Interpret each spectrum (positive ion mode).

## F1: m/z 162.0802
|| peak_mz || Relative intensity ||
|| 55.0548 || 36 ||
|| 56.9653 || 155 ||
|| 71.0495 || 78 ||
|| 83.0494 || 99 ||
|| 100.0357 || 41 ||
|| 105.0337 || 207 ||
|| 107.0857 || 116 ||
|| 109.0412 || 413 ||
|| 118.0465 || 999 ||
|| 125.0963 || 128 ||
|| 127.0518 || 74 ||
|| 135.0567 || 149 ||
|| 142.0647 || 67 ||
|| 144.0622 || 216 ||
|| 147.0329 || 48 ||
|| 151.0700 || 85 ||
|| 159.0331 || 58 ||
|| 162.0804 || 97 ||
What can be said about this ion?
No confident formula. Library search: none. Retention 50 s.

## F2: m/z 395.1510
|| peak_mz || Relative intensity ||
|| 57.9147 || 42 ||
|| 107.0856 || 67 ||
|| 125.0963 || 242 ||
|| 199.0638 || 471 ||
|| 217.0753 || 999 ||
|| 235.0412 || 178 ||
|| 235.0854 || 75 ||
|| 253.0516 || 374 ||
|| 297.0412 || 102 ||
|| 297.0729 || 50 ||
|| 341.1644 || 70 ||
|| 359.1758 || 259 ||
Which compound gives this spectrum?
Neutral losses: HCl to 359.1758. Small ions: 125.0963 C8H13O+, 107.0856 C8H11+. No confident formula. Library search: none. Retention 52 s.

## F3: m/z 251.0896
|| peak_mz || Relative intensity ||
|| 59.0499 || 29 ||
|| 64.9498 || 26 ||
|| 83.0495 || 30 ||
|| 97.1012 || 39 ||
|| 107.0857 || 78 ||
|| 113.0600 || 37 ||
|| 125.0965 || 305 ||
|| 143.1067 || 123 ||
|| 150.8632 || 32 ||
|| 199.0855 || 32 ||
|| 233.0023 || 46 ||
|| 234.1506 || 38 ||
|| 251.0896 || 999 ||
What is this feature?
Tentative composition C11H16NaO5+. Another ion of the same compound would help confirm this. Retention 57 s.

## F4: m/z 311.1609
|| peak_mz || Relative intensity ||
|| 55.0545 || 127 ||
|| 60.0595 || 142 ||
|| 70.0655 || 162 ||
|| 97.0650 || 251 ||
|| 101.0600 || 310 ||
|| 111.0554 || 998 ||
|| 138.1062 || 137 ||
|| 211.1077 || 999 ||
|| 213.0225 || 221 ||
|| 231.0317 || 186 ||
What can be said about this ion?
Small ions: 111.0554 C5H7N2O+, 101.0600 C5H9O2+, 97.0650 C6H9O+. Tentative formulas, best first: C15H23N2O5+ (score 0.14, explains 70%). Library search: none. Retention 59 s.

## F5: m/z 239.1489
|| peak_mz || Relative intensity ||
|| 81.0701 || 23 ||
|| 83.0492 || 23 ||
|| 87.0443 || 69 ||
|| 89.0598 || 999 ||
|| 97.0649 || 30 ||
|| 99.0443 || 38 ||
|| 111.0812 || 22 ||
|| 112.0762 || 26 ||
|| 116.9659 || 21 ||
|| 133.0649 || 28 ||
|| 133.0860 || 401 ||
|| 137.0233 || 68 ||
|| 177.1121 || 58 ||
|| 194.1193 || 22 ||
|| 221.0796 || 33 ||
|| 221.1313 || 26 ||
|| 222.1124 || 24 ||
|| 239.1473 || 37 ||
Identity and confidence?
Fragment formulas: 177.1121 C8H17O4+, 133.0860 C6H13O3+, 89.0598 C4H9O2+, 87.0443 C4H7O2+. Tentatively pentaethylene glycol, OCCOCCOCCOCCOCCO or a related isomer (C10H22O6, [M+H]+). Likely class: Organooxygen compounds. Retention 59 s.
Ranked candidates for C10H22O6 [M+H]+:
  pentaethylene glycol, OCCOCCOCCOCCOCCO 44%
  not listed 56%

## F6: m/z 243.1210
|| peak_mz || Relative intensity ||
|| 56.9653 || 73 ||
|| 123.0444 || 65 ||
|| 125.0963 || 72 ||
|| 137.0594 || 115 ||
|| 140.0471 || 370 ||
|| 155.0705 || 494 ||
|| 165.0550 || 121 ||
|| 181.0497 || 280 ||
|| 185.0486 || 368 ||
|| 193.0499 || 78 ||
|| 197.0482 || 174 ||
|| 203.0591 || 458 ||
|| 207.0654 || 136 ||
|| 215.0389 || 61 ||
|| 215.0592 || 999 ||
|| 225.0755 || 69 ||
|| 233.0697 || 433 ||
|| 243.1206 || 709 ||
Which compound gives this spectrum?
Small ions: 155.0705 C8H11O3+, 125.0963 C8H13O+. No confident formula. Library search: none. Retention 59 s.

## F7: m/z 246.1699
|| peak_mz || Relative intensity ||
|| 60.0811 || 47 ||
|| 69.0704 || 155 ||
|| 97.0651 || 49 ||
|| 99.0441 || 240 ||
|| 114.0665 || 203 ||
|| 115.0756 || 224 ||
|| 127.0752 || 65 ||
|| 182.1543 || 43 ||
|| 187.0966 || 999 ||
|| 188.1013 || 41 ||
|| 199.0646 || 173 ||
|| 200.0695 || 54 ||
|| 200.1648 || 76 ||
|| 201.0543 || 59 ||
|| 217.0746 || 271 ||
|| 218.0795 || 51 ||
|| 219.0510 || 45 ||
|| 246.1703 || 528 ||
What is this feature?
Neutral losses: C3H9N to 187.0966. Assigned ions: 187.0966 C9H15O4+, 115.0756 C6H11O2+, 99.0441 C5H7O2+. Ion C12H24NO4+, likely [M]+ of C12H24NO4; structure open. Likely class: Organonitrogen compounds. Retention 60 s.

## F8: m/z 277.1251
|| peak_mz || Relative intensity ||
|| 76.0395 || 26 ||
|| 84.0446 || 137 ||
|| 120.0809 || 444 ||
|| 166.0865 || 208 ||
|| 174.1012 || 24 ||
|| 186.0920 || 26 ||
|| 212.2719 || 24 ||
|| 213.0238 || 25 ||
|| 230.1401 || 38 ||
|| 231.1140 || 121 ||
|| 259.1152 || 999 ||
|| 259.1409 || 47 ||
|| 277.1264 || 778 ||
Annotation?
Neutral losses: H2O to 259.1152. No confident formula. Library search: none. Retention 65 s.

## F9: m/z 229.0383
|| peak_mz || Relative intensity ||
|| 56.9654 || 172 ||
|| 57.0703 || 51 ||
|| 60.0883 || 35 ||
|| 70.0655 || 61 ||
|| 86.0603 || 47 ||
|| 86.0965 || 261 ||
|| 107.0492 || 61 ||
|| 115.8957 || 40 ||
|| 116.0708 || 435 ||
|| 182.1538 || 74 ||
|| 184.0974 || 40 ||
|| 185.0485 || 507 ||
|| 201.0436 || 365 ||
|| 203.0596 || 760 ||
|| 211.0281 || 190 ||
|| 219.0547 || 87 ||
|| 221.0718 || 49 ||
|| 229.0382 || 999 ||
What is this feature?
Reads as metal adduct ion. This scan alone may not settle the call. Retention 70 s.

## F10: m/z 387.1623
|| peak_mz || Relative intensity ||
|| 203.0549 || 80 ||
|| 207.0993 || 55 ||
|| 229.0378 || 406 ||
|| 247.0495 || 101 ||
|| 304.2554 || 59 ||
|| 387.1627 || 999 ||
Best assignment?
Neutral losses: C6H12O6 to 207.0993. Tentative composition C16H28NaO9+. This scan alone may not settle the call. Retention 75 s.

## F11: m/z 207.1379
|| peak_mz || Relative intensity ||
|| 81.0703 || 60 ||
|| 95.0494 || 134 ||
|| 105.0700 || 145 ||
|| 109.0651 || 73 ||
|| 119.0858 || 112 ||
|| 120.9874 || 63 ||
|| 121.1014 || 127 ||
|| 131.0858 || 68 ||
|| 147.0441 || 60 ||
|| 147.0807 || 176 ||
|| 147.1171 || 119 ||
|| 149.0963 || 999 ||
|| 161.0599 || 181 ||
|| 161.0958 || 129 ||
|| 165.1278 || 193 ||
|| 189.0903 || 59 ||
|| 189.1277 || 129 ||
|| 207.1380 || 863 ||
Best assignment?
Neutral losses: H2O to 189.1277, C2H2O to 165.1278, C2H6O to 161.0958, C2H4O2 to 147.1171. Assigned ions: 165.1278 C11H17O+, 149.0963 C10H13O+. Ion C13H19O2+, likely [M+H]+ of C13H18O2; structure open. Retention 80 s.
Ranked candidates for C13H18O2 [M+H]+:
  4-Oxo-b-ionone, CC(=O)C=CC1=C(C)C(=O)CCC1(C)C 7%
  CC1=CCC2(O1)C(C)=CC(=O)CC2(C)C 6%
  3,5,5-trimethyl-4-[(E)-3-oxobut-1-enyl]cyclohex-3-en-1-one, CC(=O)C=CC1=C(C)CC(=O)CC1(C)C 5%
  not listed 82%

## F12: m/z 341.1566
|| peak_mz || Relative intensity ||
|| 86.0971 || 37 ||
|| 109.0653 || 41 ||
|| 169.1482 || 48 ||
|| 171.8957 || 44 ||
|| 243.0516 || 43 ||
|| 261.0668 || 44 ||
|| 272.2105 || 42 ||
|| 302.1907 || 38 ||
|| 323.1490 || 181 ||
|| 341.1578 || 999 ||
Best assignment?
Small ions: 109.0653 C7H9O+, 86.0971 C5H12N+. Often a marker: 86.0971 (leucine or isoleucine immonium); isomers are possible. No confident formula. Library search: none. Retention 81 s.

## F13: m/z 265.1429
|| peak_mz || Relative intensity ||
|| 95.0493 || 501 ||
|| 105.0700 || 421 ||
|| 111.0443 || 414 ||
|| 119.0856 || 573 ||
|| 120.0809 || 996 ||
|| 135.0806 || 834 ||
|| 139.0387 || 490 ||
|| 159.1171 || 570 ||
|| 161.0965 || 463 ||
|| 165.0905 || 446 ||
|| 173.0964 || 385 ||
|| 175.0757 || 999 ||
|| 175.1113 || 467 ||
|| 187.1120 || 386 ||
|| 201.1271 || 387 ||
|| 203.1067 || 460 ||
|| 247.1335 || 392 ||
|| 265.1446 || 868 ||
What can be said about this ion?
Neutral losses: H2O to 247.1335, CH2O2 + H2O to 201.1271, C6H10O4 to 119.0856. Small ions: 135.0806 C9H11O+, 120.0809 C8H10N+, 119.0856 C9H11+. Often a marker: 120.0809 (phenylalanine immonium); isomers are possible. No confident formula. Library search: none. Retention 89 s.

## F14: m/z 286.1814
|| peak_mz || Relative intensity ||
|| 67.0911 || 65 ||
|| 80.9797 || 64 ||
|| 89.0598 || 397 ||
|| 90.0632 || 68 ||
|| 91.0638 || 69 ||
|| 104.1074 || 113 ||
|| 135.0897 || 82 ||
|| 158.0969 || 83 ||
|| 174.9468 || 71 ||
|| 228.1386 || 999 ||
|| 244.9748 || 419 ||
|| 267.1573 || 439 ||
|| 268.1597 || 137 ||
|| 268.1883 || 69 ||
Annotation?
Small ions: 158.0969 C11H12N+, 104.1074 C5H14NO+, 89.0598 C4H9O2+. Often a marker: 89.0598 (polyethylene glycol unit); isomers are possible. No confident formula. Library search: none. Retention 96 s.

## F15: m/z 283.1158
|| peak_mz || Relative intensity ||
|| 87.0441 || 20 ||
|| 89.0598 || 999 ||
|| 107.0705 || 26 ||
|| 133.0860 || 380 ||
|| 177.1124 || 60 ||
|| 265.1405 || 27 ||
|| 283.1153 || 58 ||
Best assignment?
Small ions: 133.0860 C6H13O3+, 89.0598 C4H9O2+. Often a marker: 133.0860 (polyethylene glycol unit), 89.0598 (polyethylene glycol unit); isomers are possible. Tentative formulas, best first: C8H20N4O5P+ (score 0.10, explains 77%). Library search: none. Retention 96 s.

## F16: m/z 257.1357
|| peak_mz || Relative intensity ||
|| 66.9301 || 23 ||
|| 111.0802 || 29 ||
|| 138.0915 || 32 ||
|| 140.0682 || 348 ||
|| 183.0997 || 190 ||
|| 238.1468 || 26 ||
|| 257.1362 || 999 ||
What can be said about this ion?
Ion formula C11H22NaO5+; adduct and structure open. This scan alone may not settle the call. Retention 101 s.

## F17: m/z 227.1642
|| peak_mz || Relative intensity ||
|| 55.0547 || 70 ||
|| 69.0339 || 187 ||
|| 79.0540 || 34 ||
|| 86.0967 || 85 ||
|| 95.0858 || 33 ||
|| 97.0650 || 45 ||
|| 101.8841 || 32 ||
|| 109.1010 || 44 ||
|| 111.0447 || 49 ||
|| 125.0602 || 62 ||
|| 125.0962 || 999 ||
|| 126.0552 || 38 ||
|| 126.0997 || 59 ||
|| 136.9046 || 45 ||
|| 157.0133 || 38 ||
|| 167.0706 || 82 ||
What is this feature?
Fragments: 125.0962 C8H13O+, 125.0602 C7H9O2+, 69.0339 C4H5O+, 55.0547 C4H7+. Ion C13H23O3+, likely [M+H]+ of C13H22O3; structure open. Retention 102 s.
Ranked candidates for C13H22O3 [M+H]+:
  2,6,8-trimethyl-9-oxodec-4-enoic acid, CC(=O)C(C)CC(C)C=CCC(C)C(=O)O 5%
  CC=CC(=O)CC1CCC(C)C(CCO)O1 4%
  CC(=O)OCCC1(C)CCC(C(C)C)C1=O 4%
  not listed 87%

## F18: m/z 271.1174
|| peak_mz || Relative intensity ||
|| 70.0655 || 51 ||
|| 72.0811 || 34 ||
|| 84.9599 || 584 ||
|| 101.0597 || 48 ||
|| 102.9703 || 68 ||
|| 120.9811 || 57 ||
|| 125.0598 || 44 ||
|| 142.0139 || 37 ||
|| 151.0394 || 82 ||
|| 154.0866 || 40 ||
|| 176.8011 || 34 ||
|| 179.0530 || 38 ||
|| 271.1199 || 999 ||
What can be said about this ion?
Small ions: 125.0598 C7H9O2+, 101.0597 C5H9O2+, 70.0655 C4H8N+. No confident formula. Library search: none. Retention 103 s.

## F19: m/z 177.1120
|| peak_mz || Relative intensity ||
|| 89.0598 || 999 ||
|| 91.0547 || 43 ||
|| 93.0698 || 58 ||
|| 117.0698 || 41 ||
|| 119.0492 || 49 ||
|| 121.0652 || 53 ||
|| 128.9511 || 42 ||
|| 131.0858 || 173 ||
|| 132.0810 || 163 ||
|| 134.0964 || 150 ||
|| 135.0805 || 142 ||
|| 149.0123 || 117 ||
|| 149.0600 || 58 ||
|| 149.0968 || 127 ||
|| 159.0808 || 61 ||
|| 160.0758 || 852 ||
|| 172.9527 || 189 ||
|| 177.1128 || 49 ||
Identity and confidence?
Assigned ions: 93.0698 C7H9+, 91.0547 C7H7+, 89.0598 C4H9O2+. Ion formula C8H17O4+; adduct and structure open. Much of the strong signal is not assigned to this ion. Retention 103 s.

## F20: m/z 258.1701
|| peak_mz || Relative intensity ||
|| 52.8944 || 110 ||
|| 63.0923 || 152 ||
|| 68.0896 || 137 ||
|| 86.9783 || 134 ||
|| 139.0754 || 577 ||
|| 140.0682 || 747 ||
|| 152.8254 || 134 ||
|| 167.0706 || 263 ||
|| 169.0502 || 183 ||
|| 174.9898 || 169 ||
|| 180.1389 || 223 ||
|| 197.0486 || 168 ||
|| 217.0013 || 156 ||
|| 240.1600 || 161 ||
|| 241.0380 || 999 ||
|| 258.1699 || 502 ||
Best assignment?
Neutral losses: H2O to 240.1600. Tentative composition C13H24NO4+. This scan alone may not settle the call. Retention 108 s.

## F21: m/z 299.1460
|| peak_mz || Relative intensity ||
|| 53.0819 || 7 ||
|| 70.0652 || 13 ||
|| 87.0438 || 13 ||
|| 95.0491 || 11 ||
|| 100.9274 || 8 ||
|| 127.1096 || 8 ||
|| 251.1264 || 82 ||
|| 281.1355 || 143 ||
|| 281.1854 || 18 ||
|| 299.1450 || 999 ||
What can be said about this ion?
Neutral losses: H2O to 281.1355. Small ions: 95.0491 C6H7O+, 87.0438 C4H7O2+, 70.0652 C4H8N+. Tentative formulas, best first: C13H24NaO6+ (score 0.25, explains 63%). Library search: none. Retention 109 s.

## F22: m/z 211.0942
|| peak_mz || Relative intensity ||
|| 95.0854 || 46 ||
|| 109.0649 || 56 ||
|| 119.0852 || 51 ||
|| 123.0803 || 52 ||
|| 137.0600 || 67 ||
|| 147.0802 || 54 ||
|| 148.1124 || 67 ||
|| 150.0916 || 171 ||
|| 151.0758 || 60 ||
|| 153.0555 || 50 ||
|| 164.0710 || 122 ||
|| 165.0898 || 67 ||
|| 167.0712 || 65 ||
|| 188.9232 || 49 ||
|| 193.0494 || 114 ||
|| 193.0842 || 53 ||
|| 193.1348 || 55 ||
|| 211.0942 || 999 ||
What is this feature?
Neutral losses: H2O to 193.0842, CH2O2 to 165.0898. Small ions: 153.0555 C8H9O3+, 119.0852 C9H11+, 95.0854 C7H11+. No confident formula. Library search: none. Retention 114 s.

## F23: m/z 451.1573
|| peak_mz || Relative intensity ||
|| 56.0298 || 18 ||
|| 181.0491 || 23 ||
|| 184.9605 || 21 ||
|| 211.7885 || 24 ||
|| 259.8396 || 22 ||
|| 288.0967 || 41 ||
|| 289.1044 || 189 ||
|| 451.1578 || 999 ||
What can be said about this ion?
Neutral losses: C6H10O5 to 289.1044. Main product ions: 289.1044 C14H18NaO5+, 181.0491 C9H9O4+. Tentative composition C20H28NaO10+. Retention 120 s.

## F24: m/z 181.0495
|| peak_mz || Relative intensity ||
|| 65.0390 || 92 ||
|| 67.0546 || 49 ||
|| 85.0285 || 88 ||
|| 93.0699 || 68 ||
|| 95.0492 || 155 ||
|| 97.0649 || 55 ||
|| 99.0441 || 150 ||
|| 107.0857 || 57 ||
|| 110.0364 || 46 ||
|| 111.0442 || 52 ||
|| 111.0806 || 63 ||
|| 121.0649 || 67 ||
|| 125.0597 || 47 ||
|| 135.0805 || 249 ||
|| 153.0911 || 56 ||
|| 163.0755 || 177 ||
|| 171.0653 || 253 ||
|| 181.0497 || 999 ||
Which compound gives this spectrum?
Neutral losses: C3H2O3 to 95.0492. Main product ions: 99.0441 C5H7O2+, 95.0492 C6H7O+. Ion formula C9H9O4+; adduct and structure open. Retention 121 s.

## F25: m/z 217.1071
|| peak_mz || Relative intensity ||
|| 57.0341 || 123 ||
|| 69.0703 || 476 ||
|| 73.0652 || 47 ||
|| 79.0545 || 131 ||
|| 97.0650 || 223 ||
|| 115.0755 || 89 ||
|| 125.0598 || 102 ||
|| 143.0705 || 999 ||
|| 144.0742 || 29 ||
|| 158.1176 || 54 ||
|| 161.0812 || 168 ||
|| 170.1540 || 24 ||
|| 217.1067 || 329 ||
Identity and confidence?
Main product ions: 161.0812 C7H13O4+, 143.0705 C7H11O3+, 97.0650 C6H9O+, 69.0703 C5H9+. Tentative composition C10H17O5+. Retention 124 s.

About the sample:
Source: Homo sapiens
Mass spectrometer: Q Exactive
Preparation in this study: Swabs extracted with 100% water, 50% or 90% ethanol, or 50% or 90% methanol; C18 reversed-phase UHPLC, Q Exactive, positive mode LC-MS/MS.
Sample metadata: method: C18 RP-UHPLC Q Exactive positive; swab type: S2; extract: 50% methanol; material: feces
Data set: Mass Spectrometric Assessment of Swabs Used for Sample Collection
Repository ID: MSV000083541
